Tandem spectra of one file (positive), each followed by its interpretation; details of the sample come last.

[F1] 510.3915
510.392 100 C26H57NO6P+ (precursor)
508.375 20
507.363 1
425.304 1
349.745 1
349.245 2
348.744 14
348.242 24
338.307 2
311.189 2
294.315 1
293.182 1
292.302 1
240.097 2 C8H19NO5P+
230.131 2
223.049 2
185.074 1
184.072 16 C5H15NO4P+
166.065 1
155.011 1
142.026 1
131.004 1
124.999 5 C2H6O4P+
112.029 2
106.049 1 C3H8NO3+
104.107 22 C5H14NO+
88.040 1
86.097 2 C5H12N+
-> Tentatively the lipid LPC O-18:0 (C26H56NO6P, [M+H]+). Eluted at 8.8 min.

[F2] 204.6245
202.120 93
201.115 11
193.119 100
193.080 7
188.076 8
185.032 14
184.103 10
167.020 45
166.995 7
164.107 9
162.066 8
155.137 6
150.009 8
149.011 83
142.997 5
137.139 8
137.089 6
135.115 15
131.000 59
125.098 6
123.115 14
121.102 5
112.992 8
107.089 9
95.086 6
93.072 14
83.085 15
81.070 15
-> Unassigned. Eluted at 8.8 min.

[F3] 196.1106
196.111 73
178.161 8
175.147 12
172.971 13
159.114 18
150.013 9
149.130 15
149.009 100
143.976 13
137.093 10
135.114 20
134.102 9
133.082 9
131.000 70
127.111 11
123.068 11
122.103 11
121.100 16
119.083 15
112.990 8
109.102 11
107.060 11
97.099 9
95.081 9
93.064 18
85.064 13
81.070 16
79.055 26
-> Low-mass fragments fit 121.100 C9H13+, 81.070 C6H9+, 79.055 C6H7+. Eluted at 8.5 min.

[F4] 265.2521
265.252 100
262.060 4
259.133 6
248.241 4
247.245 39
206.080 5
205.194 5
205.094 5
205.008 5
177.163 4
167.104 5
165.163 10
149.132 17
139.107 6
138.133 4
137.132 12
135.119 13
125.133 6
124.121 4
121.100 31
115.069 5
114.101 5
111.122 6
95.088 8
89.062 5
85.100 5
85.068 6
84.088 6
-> Ion C18H33O+, likely [M+H]+ of C18H32O; structure open. Eluted at 8.5 min.

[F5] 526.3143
526.313 59 C24H49NO9P+ (precursor)
524.370 74
509.306 8
508.304 22 C24H47NO8P+
507.364 2
506.357 3
422.277 5
421.271 34 C21H42O6P+
372.246 3
355.303 3
354.296 11
343.312 2
342.306 25
341.304 100 C21H41O3+
267.270 4
260.053 6
185.075 2
184.072 30 C5H15NO4P+
173.020 6 C3H10O6P+
155.008 8
124.998 2
106.049 24 C3H8NO3+
104.107 14 C5H14NO+
98.985 3
88.039 17 C3H6NO2+
-> Probably LPS 18:0, C24H48NO9P, as [M+H]+. Eluted at 8.6 min.

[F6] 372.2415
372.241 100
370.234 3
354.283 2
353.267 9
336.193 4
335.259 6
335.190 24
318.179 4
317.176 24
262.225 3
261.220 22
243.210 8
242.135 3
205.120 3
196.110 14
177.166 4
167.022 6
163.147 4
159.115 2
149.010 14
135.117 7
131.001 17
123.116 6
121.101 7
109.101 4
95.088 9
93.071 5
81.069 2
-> Low-mass fragments fit 163.147 C12H19+, 135.117 C10H15+, 123.116 C9H15+, 121.101 C9H13+, 109.101 C8H13+. Eluted at 8.6 min.

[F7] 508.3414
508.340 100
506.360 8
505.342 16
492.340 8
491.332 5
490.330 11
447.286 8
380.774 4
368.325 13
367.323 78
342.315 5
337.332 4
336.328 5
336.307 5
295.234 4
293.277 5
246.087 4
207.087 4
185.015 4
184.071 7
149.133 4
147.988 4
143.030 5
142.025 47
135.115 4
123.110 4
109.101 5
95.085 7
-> Tentative composition C25H51NO7P+. Eluted at 8.6 min.

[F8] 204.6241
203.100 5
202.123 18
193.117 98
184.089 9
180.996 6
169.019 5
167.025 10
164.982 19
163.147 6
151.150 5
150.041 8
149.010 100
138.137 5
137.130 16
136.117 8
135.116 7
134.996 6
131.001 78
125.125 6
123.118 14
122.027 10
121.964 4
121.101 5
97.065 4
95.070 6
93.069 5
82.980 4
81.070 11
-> Not annotated. Eluted at 8.7 min.

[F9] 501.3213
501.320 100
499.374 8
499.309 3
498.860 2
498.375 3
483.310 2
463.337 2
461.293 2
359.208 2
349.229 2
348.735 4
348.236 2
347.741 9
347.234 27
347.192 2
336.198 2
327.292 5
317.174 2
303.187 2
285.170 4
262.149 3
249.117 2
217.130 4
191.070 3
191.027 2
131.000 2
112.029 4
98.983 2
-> Tentative composition C30H45O6+. A better scan would help confirm this. Eluted at 8.5 min.

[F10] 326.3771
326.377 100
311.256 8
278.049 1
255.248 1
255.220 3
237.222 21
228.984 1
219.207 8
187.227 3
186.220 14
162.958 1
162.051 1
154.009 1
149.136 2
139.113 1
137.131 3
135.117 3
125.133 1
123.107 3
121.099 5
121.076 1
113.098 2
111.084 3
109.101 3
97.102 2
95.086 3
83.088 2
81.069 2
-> The ion is C22H48N+. A better scan would help confirm this. Eluted at 8.8 min.

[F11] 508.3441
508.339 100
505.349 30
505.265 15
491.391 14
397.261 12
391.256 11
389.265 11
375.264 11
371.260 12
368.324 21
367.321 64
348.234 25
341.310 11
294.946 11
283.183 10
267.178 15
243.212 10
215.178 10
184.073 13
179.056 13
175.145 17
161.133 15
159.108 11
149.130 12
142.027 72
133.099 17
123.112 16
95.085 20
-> Low-mass fragments fit 161.133 C12H17+, 95.085 C7H11+. Eluted at 8.6 min.

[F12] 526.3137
526.314 56 C24H49NO9P+ (precursor)
524.370 86
509.311 6
508.303 28 C24H47NO8P+
506.356 3
422.276 5
421.271 24 C21H42O6P+
372.744 3
372.245 7
354.299 13 C21H40NO3+
347.233 3
343.307 3
342.308 23
341.304 100 C21H41O3+
260.052 5 C6H15NO8P+
184.073 38 C5H15NO4P+
173.020 5 C3H10O6P+
155.009 9
124.999 4
106.050 23 C3H8NO3+
104.107 14 C5H14NO+
88.040 15 C3H6NO2+
-> Probably LPS 18:0, C24H48NO9P, as [M+H]+. Eluted at 8.6 min.

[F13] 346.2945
344.261 9
330.269 14
329.268 56 C19H37O4+
329.198 19
312.266 11
311.256 60 C19H35O3+
311.187 32
293.180 15
255.232 11 C16H31O2+
238.225 19
237.221 100 C16H29O+
230.134 23
223.047 16
220.210 6
219.209 20 C16H27+
163.147 5 C12H19+
149.132 6 C11H17+
149.012 12
135.117 11 C10H15+
131.002 9
123.115 7
121.101 16 C9H13+
112.028 35
97.101 8 C7H13+
95.085 9 C7H11+
93.070 6 C7H9+
83.085 9 C6H11+
81.072 7
-> Probably MG 16:1, C19H36O4, as [M+NH4]+. Eluted at 8.7 min.

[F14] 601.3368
601.342 3
599.502 2
599.404 5
599.323 3
584.326 4
583.326 21 C27H52O11P+
565.322 4
421.273 3
365.287 2
343.316 3
342.308 18
341.304 100 C21H41O3+
335.073 5 C9H20O11P+
261.037 3
226.023 2
202.209 2
155.004 4
-> Probably LPI 18:0, C27H53O12P, as [M+H]+. Eluted at 8.6 min.

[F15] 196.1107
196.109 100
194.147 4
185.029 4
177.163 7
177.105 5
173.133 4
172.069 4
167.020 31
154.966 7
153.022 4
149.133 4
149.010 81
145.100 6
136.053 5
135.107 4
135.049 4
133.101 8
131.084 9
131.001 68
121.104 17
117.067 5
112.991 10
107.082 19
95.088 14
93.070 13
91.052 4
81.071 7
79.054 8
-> Low-mass fragments fit 133.101 C10H13+, 93.070 C7H9+, 79.054 C6H7+. Eluted at 8.5 min.

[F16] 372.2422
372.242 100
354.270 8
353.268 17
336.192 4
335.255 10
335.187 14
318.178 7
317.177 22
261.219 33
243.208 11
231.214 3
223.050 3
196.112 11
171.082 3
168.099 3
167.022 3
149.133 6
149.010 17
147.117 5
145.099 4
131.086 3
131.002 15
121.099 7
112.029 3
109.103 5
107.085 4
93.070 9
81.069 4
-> Low-mass fragments fit 149.133 C11H17+, 147.117 C11H15+, 131.086 C10H11+, 107.085 C8H11+, 93.070 C7H9+. Eluted at 8.6 min.

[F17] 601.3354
584.330 3
583.322 17 C27H52O11P+
565.305 5
429.317 3
421.272 3
372.249 2
342.308 18
341.303 100 C21H41O3+
335.073 4 C9H20O11P+
184.073 6
155.008 9
-> Probably LPI 18:0, C27H53O12P, as [M+H]+. Eluted at 8.6 min.

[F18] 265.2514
265.251 100 C18H33O+ (precursor)
259.116 5
254.132 5
249.252 5
247.242 38 C18H31+
227.024 8
205.094 5
185.044 5
165.161 21
163.146 12
155.005 5
151.127 5
149.132 19 C11H17+
137.133 5 C10H17+
135.115 14
125.131 8 C9H17+
123.109 4
121.101 33 C9H13+
111.117 12 C8H15+
111.076 9
109.101 7 C8H13+
107.086 11 C8H11+
97.102 21
95.086 14 C7H11+
85.102 5 C6H13+
83.086 14 C6H11+
81.069 16 C6H9+
79.054 5 C6H7+
-> The ion is C18H33O+. Eluted at 8.5 min.

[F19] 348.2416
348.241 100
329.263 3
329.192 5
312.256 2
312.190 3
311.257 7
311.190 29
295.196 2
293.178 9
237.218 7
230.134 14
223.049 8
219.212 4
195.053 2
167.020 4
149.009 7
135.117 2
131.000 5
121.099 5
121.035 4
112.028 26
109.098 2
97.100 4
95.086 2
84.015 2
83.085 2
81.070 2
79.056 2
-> Low-mass fragments fit 135.117 C10H15+, 97.100 C7H13+, 95.086 C7H11+, 83.085 C6H11+, 81.070 C6H9+. Eluted at 8.7 min.

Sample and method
Species: Mus musculus
Instrument: maXis
Study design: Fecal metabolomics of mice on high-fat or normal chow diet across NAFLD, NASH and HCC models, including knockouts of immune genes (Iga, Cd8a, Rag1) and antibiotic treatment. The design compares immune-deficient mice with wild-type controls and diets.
Extract: ethanol-water (9:1)
Treatment: high-fat diet
Method: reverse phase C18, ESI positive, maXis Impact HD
Material: feces
Genotype: wild type
Antibiotics: none
Time: 11 months
Strain: C57Bl/6
Health: NASH, obesity, HCC
Project: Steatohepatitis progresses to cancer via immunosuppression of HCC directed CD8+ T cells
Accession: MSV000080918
